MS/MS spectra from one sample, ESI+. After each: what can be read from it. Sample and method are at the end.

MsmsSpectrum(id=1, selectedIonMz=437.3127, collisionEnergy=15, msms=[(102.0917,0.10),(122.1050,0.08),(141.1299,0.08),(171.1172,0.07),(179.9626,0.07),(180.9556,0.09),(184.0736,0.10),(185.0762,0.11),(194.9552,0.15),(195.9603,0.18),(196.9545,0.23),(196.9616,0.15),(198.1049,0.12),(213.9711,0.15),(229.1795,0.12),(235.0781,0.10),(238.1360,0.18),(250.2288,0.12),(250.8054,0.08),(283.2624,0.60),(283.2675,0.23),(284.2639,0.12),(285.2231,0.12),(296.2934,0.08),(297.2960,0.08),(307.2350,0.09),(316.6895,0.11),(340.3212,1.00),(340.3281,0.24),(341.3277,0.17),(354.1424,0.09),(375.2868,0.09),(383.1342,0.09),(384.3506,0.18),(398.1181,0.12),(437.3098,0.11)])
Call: No annotation. It comes off at 763 s.

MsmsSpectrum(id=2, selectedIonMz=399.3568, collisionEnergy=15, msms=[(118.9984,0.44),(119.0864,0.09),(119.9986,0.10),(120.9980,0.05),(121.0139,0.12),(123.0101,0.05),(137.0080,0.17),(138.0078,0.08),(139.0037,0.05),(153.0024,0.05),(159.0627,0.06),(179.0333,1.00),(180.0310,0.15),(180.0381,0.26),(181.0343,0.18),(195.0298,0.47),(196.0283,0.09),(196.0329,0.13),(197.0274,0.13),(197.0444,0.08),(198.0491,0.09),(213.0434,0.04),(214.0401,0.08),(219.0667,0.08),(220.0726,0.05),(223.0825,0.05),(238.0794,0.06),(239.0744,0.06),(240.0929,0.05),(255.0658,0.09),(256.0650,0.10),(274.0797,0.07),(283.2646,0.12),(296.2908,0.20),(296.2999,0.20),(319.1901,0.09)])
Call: Tentative composition C23H47N2O3+. This spectrum alone may not be enough to confirm it. Much of the strong signal is not assigned to this ion. It comes off at 763 s.

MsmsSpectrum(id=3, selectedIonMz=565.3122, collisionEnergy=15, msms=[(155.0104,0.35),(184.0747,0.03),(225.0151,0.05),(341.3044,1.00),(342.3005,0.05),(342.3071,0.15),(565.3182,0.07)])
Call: Tentatively the lipid LPI 18:0 (C27H53O12P, [M+H-2H2O]+). It comes off at 767 s.
Peaks: m/z 155.0104 C3H8O5P+; m/z 225.0151 C6H10O7P+; m/z 341.3044 C21H41O3+; m/z 565.3182 C27H50O10P+ (precursor)

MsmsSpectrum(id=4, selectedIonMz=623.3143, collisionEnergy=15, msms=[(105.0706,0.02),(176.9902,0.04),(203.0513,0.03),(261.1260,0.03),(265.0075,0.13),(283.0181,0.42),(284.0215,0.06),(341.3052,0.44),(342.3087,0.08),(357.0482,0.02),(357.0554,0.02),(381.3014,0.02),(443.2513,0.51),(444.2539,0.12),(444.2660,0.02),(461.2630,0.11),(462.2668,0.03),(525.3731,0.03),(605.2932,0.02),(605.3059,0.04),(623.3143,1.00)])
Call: Ion formula C27H53NaO12P+; adduct and structure open. It comes off at 770 s.
Peaks: m/z 265.0075 C6H11NaO8P+; m/z 283.0181 C6H13NaO9P+; m/z 341.3052 C21H41O3+; m/z 357.0554 C9H19NaO11P+; m/z 461.2630 C21H43NaO7P+; m/z 605.3059 C27H51NaO11P+; m/z 623.3143 C27H53NaO12P+ (precursor)

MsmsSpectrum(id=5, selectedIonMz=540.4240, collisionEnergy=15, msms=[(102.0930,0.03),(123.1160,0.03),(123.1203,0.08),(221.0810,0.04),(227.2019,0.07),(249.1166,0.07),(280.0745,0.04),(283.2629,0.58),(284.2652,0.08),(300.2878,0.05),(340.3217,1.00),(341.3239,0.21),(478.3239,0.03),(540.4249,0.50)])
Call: Likely formula C31H57NO6 ([M+H]+, ion C31H58NO6+). Class: Fatty Acyls. It comes off at 771 s.
Peaks: m/z 221.0810 C12H13O4+; m/z 227.2019 C14H27O2+; m/z 283.2629 C18H35O2+; m/z 340.3217 C21H42NO2+; m/z 540.4249 C31H58NO6+ (precursor)
Chance of each structure for C31H57NO6 [M+H]+: CCCCCCCCCCCCCCCC(=O)OCCN1C(C)(C)CC(OC(=O)CCC(=O)O)CC1(C)C (in silico) (0.23); none of these (0.77)

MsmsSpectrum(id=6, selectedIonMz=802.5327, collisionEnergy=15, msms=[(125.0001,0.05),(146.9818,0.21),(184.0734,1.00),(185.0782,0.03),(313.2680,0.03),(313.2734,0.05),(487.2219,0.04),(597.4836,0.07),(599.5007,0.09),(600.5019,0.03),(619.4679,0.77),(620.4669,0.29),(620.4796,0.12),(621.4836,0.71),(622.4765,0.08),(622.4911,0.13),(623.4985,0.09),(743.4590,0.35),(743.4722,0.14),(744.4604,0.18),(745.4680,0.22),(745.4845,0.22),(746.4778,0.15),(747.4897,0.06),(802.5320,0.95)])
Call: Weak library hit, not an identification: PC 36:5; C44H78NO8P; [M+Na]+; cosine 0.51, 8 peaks. Neutral losses: C3H9N to 743.4590. It comes off at 775 s.

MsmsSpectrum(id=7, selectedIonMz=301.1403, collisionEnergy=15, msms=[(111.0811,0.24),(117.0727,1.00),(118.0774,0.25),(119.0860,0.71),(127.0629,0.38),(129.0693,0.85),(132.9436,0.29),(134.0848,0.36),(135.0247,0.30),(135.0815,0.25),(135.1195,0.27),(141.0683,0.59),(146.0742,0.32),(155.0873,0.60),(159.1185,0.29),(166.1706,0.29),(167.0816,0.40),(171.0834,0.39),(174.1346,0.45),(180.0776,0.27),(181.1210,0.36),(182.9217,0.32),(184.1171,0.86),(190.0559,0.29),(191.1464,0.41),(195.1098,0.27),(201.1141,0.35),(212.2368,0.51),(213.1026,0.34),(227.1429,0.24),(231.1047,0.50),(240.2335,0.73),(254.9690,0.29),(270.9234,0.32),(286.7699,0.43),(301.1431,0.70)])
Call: Tentative composition C16H22NaO4+. Much of the strong signal is not assigned to this ion. It comes off at 779 s.

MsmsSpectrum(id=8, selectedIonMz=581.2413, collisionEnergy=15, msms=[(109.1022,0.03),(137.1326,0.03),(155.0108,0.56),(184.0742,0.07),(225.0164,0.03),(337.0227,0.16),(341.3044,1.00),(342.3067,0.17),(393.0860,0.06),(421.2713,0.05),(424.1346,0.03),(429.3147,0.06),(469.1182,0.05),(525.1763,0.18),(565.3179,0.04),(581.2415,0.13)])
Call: Tentative formulas, best first: C23H42N4O9PS+, score 0.19. It comes off at 819 s.

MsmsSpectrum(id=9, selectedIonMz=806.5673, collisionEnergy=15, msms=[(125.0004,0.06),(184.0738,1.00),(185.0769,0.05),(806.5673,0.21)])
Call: Tentative composition C44H82NNaO8P+. Class: Glycerophospholipids. This ion alone may not settle the call. It comes off at 824 s.

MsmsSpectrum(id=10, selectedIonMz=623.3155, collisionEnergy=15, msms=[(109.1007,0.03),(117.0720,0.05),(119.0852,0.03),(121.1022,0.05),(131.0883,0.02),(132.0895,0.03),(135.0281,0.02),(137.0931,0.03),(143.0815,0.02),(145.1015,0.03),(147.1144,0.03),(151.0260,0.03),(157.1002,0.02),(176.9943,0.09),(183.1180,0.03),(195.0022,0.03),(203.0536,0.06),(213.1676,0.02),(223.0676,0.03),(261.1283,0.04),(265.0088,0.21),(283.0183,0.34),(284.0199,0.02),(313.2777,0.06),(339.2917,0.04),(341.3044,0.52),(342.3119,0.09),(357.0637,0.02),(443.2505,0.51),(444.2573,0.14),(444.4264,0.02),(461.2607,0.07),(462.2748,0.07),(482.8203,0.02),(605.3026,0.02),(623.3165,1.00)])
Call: Likely the lipid LPI 18:0 (C27H53O12P, [M+Na]+). The spectrum may be mixed. It comes off at 835 s.
Peaks: m/z 109.1007 C8H13+; m/z 119.0852 C9H11+; m/z 121.1022 C9H13+; m/z 137.0931 C7H14NaO+; m/z 145.1015 C11H13+; m/z 183.1180 C14H15+; m/z 195.0022 C3H9NaO6P+; m/z 203.0536 C6H12NaO6+; m/z 261.1283 C19H17O+; m/z 265.0088 C6H11NaO8P+; m/z 283.0183 C6H13NaO9P+; m/z 341.3044 C21H41O3+; m/z 623.3165 C27H53NaO12P+ (precursor)

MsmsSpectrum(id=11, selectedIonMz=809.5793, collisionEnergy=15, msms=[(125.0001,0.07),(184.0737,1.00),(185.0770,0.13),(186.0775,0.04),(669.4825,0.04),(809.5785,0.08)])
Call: Tentative composition C45H82N2O8P+. This ion alone may not settle the call. It comes off at 855 s.
Peaks: m/z 125.0001 C2H6O4P+; m/z 184.0737 C5H15NO4P+; m/z 809.5785 C45H82N2O8P+ (precursor)

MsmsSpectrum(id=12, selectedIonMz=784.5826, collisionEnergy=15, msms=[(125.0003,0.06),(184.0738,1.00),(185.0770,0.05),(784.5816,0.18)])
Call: Likely formula C44H82NO8P ([M+H]+, ion C44H83NO8P+). Class: Glycerophospholipids. It comes off at 860 s.
Peaks: m/z 125.0003 C2H6O4P+; m/z 184.0738 C5H15NO4P+; m/z 784.5816 C44H83NO8P+ (precursor)

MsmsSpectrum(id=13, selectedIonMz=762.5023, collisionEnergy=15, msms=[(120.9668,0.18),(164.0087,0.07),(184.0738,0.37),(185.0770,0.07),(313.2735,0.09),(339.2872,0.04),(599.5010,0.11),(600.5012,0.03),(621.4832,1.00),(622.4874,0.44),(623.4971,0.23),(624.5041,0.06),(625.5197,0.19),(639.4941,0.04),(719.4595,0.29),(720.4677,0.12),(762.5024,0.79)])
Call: Tentative composition C41H74NNaO8P+. Class: Glycerophospholipids. It comes off at 865 s.
Peaks: m/z 164.0087 C2H8NNaO4P+; m/z 313.2735 C19H37O3+; m/z 339.2872 C19H40NaO3+; m/z 599.5010 C37H68NaO4+; m/z 621.4832 C39H66NaO4+; m/z 720.4677 C39H70NaO8P+•; m/z 762.5024 C41H74NNaO8P+ (precursor)

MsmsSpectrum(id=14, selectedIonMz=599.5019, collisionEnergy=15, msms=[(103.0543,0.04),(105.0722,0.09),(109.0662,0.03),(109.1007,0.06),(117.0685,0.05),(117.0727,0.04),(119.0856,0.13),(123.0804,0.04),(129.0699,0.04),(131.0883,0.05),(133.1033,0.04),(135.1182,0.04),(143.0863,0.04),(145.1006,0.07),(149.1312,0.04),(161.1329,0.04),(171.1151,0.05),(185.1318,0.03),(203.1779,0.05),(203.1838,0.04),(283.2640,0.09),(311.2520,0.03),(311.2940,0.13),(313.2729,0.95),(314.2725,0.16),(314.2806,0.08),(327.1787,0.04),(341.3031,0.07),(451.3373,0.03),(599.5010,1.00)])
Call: Unassigned. It comes off at 869 s.

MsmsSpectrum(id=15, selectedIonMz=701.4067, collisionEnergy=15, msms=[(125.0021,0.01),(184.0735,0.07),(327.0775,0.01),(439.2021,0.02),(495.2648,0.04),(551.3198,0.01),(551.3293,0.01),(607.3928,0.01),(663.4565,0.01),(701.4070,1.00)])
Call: Tentative formulas, best first: C41H54FN4O5+, score 0.12. It comes off at 900 s.

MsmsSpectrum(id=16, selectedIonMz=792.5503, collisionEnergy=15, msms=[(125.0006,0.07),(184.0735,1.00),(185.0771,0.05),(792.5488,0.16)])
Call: Tentative composition C45H79NO8P+. It comes off at 912 s.
Peaks: m/z 125.0006 C2H6O4P+; m/z 184.0735 C5H15NO4P+; m/z 792.5488 C45H79NO8P+ (precursor)

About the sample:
Mass spectrometer: Waters SYNAPT G2-S
